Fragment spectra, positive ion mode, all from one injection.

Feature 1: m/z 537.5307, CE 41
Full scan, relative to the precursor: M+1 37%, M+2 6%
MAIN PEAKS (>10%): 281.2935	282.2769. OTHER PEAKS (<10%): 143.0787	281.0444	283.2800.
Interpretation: Tentatively N-[2-(hexadecanoylamino)ethyl]hexadecanamide, CCCCCCCCCCCCCCCC(=O)NCCNC(=O)CCCCCCCCCCCCCCC or a related isomer (C34H68N2O2, [M+H]+). Class: Fatty Acyls. RT 1157 s.
Possible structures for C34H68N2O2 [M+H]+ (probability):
N-[2-(hexadecanoylamino)ethyl]hexadecanamide, CCCCCCCCCCCCCCCC(=O)NCCNC(=O)CCCCCCCCCCCCCCC (0.66)
not listed (0.34)
Annotated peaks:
282.2769 C18H36NO+

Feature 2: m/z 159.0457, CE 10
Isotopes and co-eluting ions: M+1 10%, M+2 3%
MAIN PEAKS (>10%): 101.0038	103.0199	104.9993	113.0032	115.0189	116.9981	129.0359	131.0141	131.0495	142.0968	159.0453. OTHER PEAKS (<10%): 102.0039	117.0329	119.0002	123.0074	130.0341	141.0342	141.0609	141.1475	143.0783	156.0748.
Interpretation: Precursor loses C2H4 to 131.0141, CH2O to 129.0359, C3H6 to 116.9981, C2H6O to 113.0032. Formula: undetermined. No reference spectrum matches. RT 1156 s.

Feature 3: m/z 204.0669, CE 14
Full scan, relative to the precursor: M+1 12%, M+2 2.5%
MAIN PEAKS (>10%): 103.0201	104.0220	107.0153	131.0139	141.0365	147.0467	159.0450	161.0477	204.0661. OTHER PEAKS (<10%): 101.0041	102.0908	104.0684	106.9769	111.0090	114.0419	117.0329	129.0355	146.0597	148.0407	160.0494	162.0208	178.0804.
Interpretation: Precursor loses CH3NO to 159.0450. By mass alone: 102.0908 C5H12NO+. Formula: undetermined. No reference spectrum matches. RT 1162 s.

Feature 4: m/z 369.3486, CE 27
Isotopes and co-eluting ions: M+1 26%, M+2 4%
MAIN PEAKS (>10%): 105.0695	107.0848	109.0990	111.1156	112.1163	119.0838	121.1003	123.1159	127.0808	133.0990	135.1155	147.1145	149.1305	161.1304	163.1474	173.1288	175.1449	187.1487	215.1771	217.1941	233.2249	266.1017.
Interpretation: Tentatively Cholesterol, CC(C)CCCC(C)C1CCC2C3CC=C4CC(O)CCC4(C)C3CCC12C or a related isomer (C27H46O, [M+H-H2O]+). Class: Steroids and steroid derivatives. RT 1157 s.
Possible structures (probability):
CC(C)CCCC(C)C1CCC2C3C=CC4=CCCCC4(C)C3CCC12C as [M+H]+ (0.07)
Cholesterol, CC(C)CCCC(C)C1CCC2C3CC=C4CC(O)CCC4(C)C3CCC12C as [M+H-H2O]+ (0.05)
not listed (0.88)
Annotated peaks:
105.0695 C8H9+
107.0848 C8H11+
111.1156 C8H15+
119.0838 C9H11+
121.1003 C9H13+
123.1159 C9H15+
133.0990 C10H13+
135.1155 C10H15+
147.1145 C11H15+
149.1305 C11H17+
161.1304 C12H17+
163.1474 C12H19+
215.1771 C16H23+ (C11H22 lost)
233.2249 C17H29+ (C10H16 lost)

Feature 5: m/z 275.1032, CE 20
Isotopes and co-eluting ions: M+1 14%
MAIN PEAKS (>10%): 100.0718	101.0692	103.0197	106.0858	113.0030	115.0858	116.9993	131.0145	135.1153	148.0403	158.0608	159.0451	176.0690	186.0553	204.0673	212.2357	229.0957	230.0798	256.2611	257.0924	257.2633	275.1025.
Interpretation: Precursor loses H2O to 257.0924. By mass alone: 135.1153 C10H15+, 115.0858 C5H11N2O+. Formula: undetermined. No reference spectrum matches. RT 1162 s.

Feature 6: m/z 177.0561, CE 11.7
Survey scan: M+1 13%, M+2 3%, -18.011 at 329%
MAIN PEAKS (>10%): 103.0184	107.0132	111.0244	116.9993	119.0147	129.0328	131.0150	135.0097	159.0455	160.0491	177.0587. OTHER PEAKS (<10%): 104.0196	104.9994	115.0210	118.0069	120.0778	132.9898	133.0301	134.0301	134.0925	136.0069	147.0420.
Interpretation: Reads as aluminium adduct ion (AlC5H12NO4+). RT 1165 s.

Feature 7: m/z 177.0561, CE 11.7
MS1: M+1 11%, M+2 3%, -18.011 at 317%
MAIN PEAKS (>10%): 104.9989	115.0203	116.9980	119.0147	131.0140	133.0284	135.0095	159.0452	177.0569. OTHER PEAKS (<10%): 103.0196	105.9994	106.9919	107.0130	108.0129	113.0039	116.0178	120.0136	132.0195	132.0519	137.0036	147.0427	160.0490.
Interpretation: Reads as aluminium adduct ion (AlC5H12NO4+). RT 1148 s.

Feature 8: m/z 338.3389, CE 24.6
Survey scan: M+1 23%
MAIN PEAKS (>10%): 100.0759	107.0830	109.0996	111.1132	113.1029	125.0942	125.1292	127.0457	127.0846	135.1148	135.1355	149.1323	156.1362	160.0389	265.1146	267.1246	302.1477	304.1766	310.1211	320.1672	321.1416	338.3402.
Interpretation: Best ion formula, uncertain: C22H44NO+. This scan alone may not settle the call. Some main peaks are unassigned, so the spectrum may be mixed. RT 1160 s.

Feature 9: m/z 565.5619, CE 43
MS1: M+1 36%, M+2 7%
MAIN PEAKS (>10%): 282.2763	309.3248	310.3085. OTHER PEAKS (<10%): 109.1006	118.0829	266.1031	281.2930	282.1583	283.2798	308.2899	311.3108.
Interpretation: Composition C36H73N2O2+; not identified further. RT 1158 s.

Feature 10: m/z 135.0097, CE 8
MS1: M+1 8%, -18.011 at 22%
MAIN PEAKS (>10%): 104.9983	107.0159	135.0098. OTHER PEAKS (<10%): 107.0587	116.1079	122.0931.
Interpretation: Precursor loses CO to 107.0159, CH2O to 104.9983. Formula: undetermined. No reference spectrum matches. RT 1165 s.

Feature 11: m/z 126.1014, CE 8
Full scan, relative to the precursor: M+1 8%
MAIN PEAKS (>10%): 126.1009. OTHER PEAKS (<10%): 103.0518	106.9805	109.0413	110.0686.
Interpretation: Composition C6H12N3+; not identified further. This scan alone may not settle the call. RT 1162 s.

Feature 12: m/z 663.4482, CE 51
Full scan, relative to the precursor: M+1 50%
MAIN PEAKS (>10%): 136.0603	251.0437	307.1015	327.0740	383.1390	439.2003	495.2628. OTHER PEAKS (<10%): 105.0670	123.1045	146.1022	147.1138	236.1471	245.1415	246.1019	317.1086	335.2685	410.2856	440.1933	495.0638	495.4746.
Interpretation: Composition C42H64O4P+; not identified further. This scan alone may not settle the call. RT 1157 s.

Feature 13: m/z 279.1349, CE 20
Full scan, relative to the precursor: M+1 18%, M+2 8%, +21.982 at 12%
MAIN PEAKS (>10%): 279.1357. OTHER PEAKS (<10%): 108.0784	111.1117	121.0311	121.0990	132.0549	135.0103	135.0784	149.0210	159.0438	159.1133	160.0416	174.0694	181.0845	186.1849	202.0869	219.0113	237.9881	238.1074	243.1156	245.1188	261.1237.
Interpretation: Precursor loses H2O to 261.1237. Formula: undetermined. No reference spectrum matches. RT 1161 s.

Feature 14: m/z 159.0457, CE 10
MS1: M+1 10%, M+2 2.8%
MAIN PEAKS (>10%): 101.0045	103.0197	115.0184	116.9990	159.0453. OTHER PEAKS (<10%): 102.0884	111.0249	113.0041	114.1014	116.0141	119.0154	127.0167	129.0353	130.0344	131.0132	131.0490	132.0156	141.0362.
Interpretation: Precursor loses H2O to 141.0362, CH2O to 129.0353, C3H6 to 116.9990. Formula: undetermined. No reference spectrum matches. RT 1164 s.

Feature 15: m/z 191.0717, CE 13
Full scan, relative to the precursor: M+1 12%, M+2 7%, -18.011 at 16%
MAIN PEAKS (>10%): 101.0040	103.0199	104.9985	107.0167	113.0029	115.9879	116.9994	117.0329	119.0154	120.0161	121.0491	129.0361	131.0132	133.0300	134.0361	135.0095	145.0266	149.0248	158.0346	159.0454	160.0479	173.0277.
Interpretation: Precursor loses CH4O to 159.0454, C3H6 to 149.0248, C4H8 to 135.0095. Formula: undetermined. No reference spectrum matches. RT 1153 s.

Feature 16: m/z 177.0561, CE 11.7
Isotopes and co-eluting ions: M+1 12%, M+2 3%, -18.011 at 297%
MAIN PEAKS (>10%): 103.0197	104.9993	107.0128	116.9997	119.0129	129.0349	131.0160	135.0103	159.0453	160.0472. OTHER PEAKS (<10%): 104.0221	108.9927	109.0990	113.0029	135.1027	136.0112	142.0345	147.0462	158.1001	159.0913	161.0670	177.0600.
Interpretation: Reads as aluminium adduct ion (AlC5H12NO4+). RT 1157 s.

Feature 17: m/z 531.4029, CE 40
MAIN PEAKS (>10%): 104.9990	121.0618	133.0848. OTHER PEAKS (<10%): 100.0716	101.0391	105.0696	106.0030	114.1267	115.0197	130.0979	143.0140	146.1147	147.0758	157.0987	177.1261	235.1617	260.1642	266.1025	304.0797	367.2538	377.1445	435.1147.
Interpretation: By mass alone: 133.0848 C6H13O3+, 114.1267 C7H16N+. Formula: undetermined. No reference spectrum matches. RT 1152 s.

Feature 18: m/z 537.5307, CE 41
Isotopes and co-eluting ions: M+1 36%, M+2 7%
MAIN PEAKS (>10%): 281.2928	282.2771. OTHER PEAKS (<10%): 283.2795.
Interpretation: Tentatively N-[2-(hexadecanoylamino)ethyl]hexadecanamide, CCCCCCCCCCCCCCCC(=O)NCCNC(=O)CCCCCCCCCCCCCCC or a related isomer (C34H68N2O2, [M+H]+). RT 1148 s.
Possible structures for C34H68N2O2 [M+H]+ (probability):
N-[2-(hexadecanoylamino)ethyl]hexadecanamide, CCCCCCCCCCCCCCCC(=O)NCCNC(=O)CCCCCCCCCCCCCCC (0.67)
not listed (0.33)
Annotated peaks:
281.2928 C18H37N2+
282.2771 C18H36NO+

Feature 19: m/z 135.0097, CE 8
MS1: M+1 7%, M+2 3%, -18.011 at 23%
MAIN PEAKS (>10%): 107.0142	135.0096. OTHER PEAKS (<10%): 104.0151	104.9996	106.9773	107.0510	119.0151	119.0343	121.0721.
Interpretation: Precursor loses CO to 107.0142, C2H4 to 106.9773, CH2O to 104.9996. Formula: undetermined. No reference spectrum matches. RT 1148 s.

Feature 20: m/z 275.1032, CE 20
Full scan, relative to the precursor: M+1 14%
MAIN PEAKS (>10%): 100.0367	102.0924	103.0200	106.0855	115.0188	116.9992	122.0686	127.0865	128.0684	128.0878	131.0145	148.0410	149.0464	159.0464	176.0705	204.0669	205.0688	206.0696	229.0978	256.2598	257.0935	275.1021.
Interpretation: Precursor loses H2O to 257.0935, CH2O2 to 229.0978. By mass alone: 106.0855 C4H12NO2+. Formula: undetermined. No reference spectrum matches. RT 1151 s.

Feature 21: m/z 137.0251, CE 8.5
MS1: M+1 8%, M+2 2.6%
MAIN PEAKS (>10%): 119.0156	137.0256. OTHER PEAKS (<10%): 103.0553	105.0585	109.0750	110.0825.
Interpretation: Best ion formula, uncertain: C4H9O3S+. This scan alone may not settle the call. RT 1160 s.
Annotated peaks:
119.0156 C4H7O2S+ (H2O lost)
137.0256 C4H9O3S+ precursor

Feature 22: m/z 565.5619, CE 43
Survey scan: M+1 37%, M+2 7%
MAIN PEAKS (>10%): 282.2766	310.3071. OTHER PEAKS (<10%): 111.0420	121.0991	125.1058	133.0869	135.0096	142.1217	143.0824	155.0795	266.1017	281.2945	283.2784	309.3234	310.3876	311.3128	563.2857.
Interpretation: Tentatively N-[2-(hexadecanoylamino)ethyl]octadecanamide, CCCCCCCCCCCCCCCCCC(=O)NCCNC(=O)CCCCCCCCCCCCCCC or a related isomer (C36H72N2O2, [M+H]+). Class: Fatty Acyls. RT 1149 s.
Possible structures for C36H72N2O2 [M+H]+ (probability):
N-[2-(hexadecanoylamino)ethyl]octadecanamide, CCCCCCCCCCCCCCCCCC(=O)NCCNC(=O)CCCCCCCCCCCCCCC (0.64)
not listed (0.36)
Annotated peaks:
282.2766 C18H36NO+
309.3234 C20H41N2+
310.3071 C20H40NO+

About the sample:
Source: Homo sapiens
Acquired on: Agilent 6550 QTOF
Method: HILIC positive mode
Material: follicular fluid
Sample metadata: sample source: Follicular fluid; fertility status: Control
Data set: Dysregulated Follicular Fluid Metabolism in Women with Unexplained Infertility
